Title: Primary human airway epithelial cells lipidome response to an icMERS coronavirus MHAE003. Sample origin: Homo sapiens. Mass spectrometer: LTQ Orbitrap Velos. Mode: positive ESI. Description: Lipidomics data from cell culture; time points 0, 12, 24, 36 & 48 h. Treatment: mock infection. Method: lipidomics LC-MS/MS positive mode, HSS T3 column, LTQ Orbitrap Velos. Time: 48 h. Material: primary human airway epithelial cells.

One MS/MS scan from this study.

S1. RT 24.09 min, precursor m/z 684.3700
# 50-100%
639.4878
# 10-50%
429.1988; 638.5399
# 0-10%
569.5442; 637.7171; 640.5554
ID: Likely siloxane background ion. A better scan would help confirm this. Confidence 0.93.
